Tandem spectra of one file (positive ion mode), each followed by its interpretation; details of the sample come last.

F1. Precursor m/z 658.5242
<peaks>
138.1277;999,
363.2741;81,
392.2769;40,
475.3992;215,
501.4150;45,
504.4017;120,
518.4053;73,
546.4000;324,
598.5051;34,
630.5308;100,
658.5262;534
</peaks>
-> Reads as inorganic or metal-containing ion. This scan alone may not settle the call. Estimated probability 0.65. RT = 42.1 min

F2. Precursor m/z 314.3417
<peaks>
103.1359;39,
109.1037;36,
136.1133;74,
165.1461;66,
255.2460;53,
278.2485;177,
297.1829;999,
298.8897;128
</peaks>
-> Best ion formula, uncertain: C20H44NO+. This scan alone may not settle the call. Much of the strong signal is not assigned to this ion. RT = 42.1 min

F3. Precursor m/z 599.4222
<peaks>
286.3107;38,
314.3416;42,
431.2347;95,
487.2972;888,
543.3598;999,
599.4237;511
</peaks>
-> Ion C37H60O4P+, likely [M+H]+ of C37H59O4P; structure open. Estimated probability 0.84. RT = 42.0 min.
Assigned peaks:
431.2347 C25H36O4P+ (loss of C12H24)
487.2972 C29H44O4P+ (loss of C8H16)
543.3598 C33H52O4P+ (loss of C4H8)
599.4237 C37H60O4P+ precursor

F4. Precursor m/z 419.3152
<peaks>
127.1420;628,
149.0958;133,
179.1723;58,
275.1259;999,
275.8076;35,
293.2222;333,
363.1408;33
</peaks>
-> Best ion formula, uncertain: C26H43O4+. Much of the strong signal is not assigned to this ion. RT = 41.0 min

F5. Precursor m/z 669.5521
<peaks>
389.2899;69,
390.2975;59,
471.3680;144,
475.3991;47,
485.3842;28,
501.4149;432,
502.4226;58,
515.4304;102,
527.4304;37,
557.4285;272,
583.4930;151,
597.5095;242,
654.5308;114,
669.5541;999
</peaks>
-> Reads as inorganic or metal-containing ion. This scan alone may not settle the call. Estimated probability 0.77. RT = 40.9 min

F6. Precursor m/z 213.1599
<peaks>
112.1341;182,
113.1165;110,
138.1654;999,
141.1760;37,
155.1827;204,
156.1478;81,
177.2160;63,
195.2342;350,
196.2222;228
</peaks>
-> Best ion formula, uncertain: C11H21N2O2+. Much of the strong signal is not assigned to this ion. RT = 41.7 min

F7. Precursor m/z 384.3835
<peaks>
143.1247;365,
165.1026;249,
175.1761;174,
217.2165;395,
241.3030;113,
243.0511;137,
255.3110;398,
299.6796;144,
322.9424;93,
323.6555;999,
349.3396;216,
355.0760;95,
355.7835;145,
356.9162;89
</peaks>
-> Composition C24H50NO2+; not identified further. Much of the strong signal is not assigned to this ion. RT = 41.7 min

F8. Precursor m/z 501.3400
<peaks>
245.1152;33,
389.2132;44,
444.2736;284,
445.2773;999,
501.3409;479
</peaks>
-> Precursor loses C4H8 to 445.2773. Formula candidates: C27H49O8+ (score 0.27, explains 78%). RT = 41.7 min

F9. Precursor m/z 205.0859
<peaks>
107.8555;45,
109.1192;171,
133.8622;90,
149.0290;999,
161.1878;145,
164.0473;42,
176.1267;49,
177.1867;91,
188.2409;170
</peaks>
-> Best ion formula, uncertain: C12H13O3+. This scan alone may not settle the call. Much of the strong signal is not assigned to this ion. RT = 41.3 min

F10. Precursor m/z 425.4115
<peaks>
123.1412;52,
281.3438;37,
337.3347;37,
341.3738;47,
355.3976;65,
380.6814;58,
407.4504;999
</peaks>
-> Best ion formula, uncertain: C26H53N2O2+. This ion alone may not settle the call. Much of the strong signal is not assigned to this ion. RT = 41.6 min

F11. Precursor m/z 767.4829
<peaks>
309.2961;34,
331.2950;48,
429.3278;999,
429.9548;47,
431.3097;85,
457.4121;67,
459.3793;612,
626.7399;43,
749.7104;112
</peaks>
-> Ion C40H73NaO10P+, likely [M+Na]+ of C40H73O10P; structure open. Likely class: Glycerophospholipids. This scan alone may not settle the call. Estimated probability 0.87. RT = 41.9 min.
Assigned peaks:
331.2950 C21H40NaO+
459.3793 C28H52NaO3+

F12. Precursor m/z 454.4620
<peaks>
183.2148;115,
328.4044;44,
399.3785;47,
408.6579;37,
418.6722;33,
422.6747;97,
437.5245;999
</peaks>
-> Best ion formula, uncertain: C29H60NO2+. Much of the strong signal is not assigned to this ion. RT = 41.6 min

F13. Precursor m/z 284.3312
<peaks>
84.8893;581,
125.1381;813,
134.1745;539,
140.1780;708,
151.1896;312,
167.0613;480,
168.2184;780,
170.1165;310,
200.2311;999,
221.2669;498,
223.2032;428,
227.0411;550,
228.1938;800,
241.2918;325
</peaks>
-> Best ion formula, uncertain: C19H42N+. Much of the strong signal is not assigned to this ion. RT = 41.5 min

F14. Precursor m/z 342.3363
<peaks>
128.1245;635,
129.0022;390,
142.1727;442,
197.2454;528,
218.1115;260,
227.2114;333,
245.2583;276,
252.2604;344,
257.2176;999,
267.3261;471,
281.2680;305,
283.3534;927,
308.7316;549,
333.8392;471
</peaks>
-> Best ion formula, uncertain: C21H44NO2+. Much of the strong signal is not assigned to this ion. RT = 41.7 min

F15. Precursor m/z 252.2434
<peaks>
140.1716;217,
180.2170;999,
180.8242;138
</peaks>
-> Composition C15H30N3+; not identified further. This scan alone may not settle the call. Much of the strong signal is not assigned to this ion. RT = 41.3 min

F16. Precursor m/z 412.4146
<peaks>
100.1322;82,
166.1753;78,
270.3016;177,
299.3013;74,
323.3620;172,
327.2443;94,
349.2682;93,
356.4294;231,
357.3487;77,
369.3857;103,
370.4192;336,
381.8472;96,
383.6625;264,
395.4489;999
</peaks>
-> Best ion formula, uncertain: C26H54NO2+. Much of the strong signal is not assigned to this ion. RT = 42.0 min

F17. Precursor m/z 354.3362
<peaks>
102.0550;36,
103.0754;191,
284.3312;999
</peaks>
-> Ion C22H44NO2+, likely [M+H]+ of C22H43NO2; structure open. Estimated probability 0.73. RT = 41.5 min.
Assigned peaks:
103.0754 C5H11O2+
284.3312 C19H42N+ (loss of C3H2O2)

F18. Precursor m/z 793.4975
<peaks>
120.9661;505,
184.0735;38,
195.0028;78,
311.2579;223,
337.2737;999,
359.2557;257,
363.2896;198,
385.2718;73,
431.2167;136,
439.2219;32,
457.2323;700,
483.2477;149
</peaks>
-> Best ion formula, uncertain: C42H75NaO10P+. RT = 41.8 min.
Assigned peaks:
195.0028 C3H9NaO6P+
311.2579 C19H35O3+
337.2737 C21H37O3+
363.2896 C23H39O3+

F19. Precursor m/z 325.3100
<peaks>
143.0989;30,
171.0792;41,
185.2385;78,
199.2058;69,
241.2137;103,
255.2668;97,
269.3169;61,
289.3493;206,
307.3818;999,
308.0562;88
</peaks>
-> Composition C21H41O2+; not identified further. This scan alone may not settle the call. Much of the strong signal is not assigned to this ion. RT = 42.0 min

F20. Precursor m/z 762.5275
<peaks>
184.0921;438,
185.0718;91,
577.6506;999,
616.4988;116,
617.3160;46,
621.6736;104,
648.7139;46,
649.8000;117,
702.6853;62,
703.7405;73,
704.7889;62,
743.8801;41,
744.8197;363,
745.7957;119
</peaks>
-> Composition C40H77NO10P+; not identified further. This scan alone may not settle the call. Much of the strong signal is not assigned to this ion. RT = 41.8 min

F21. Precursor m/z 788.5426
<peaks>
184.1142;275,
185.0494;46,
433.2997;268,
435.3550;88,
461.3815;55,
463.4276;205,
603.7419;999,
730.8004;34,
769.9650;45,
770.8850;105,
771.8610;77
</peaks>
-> Best ion formula, uncertain: C42H79NO10P+. This scan alone may not settle the call. Much of the strong signal is not assigned to this ion. RT = 41.6 min

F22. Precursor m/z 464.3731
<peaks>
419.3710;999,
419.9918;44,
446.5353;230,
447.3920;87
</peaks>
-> Best ion formula, uncertain: C28H50NO4+. This scan alone may not settle the call. Much of the strong signal is not assigned to this ion. RT = 41.1 min

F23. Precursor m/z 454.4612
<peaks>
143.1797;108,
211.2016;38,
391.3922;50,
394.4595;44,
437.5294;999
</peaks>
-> Best ion formula, uncertain: C29H60NO2+. Much of the strong signal is not assigned to this ion. RT = 40.6 min

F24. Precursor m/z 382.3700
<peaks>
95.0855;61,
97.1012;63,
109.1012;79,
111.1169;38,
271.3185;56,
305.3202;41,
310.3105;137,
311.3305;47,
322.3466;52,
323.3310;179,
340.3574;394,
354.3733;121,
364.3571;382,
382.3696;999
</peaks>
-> Low-mass fragments fit 111.1169 C8H15+, 109.1012 C8H13+, 97.1012 C7H13+, 95.0855 C7H11+. RT = 41.1 min

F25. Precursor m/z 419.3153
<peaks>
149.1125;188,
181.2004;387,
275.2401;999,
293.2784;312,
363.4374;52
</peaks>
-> Best ion formula, uncertain: C26H43O4+. This scan alone may not settle the call. Much of the strong signal is not assigned to this ion. RT = 42.1 min

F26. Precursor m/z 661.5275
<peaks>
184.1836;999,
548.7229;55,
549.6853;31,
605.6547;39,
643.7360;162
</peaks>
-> Best ion formula, uncertain: C36H74N2O6P+. This scan alone may not settle the call. RT = 42.0 min

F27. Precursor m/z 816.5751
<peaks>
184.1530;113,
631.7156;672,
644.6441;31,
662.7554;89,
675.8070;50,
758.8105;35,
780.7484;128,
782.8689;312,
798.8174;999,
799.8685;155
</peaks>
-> Best ion formula, uncertain: C44H83NO10P+. This scan alone may not settle the call. Much of the strong signal is not assigned to this ion. RT = 40.9 min

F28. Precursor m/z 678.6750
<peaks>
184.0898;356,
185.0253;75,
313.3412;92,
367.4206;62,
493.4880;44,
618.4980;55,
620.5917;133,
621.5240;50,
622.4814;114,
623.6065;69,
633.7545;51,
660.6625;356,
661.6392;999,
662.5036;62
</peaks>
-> Best ion formula, uncertain: C44H88NO3+. RT = 41.0 min

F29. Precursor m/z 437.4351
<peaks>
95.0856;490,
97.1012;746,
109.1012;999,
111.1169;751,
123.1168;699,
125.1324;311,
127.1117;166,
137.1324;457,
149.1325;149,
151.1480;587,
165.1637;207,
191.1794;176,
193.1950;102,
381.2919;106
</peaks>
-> Ion C29H57O2+, likely [M+H]+ of C29H56O2; structure open. Estimated probability 0.86. RT = 41.2 min.
Assigned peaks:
95.0856 C7H11+
97.1012 C7H13+
109.1012 C8H13+
111.1169 C8H15+
123.1168 C9H15+
125.1324 C9H17+
127.1117 C8H15O+
137.1324 C10H17+
149.1325 C11H17+
151.1480 C11H19+
165.1637 C12H21+
191.1794 C14H23+
193.1950 C14H25+

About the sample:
Source: Homo sapiens
MS platform: LTQ Orbitrap Velos
Study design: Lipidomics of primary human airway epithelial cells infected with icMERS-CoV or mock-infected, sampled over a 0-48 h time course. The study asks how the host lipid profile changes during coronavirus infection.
Treatment: mock infection
Time: 48 h
Material: primary human airway epithelial cells
Method: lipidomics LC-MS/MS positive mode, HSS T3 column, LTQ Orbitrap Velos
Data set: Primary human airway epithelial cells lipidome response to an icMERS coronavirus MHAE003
